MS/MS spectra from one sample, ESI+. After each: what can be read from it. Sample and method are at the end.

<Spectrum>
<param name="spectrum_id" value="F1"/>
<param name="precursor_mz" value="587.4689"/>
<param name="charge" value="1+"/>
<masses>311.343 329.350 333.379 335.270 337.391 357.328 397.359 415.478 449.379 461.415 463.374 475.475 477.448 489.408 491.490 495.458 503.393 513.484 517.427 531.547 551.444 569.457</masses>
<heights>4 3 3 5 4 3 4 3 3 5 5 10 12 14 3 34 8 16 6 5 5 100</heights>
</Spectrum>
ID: Best ion formula, uncertain: C37H63O5+. It comes off at 40.7 min. Collision energy 35.
Fragment ions: 461.415 C34H53+ (C3H10O5 lost); 463.374 C29H51O4+ (C8H12O lost); 477.448 C35H57+ (C2H6O5 lost); 489.408 C35H53O+ (C2H10O4 lost); 495.458 C35H59O+ (C2H4O4 lost); 503.393 C35H51O2+ (C2H12O3 lost); 517.427 C33H57O4+ (C4H6O lost); 551.444 C37H59O3+ (2 H2O lost); 569.457 C37H61O4+ (H2O lost)

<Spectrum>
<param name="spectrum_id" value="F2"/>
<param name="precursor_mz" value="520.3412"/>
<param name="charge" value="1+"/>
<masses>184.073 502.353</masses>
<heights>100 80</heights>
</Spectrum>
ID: Best ion formula, uncertain: C26H51NO7P+. It comes off at 40.0 min. Collision energy 35.
Fragment ions: 184.073 C5H15NO4P+

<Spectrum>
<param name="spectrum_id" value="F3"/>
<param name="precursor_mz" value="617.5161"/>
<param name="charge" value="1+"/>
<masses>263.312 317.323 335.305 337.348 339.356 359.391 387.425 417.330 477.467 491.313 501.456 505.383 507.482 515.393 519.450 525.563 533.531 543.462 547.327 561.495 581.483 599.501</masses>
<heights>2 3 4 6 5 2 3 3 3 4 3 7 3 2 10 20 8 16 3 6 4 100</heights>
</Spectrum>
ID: Best ion formula, uncertain: C39H69O5+. It comes off at 39.9 min. Collision energy 35.
Fragment ions: 337.348 C23H45O+; 533.531 C36H69O2+ (C3O3 lost); 599.501 C39H67O4+ (H2O lost)

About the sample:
Listed for the study as a whole: Physcomitrium patens, blank sample
MS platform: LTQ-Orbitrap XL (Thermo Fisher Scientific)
This injection: tissue: gametophore; organism: Physcomitrium patens; treatment: 34S treatment
Data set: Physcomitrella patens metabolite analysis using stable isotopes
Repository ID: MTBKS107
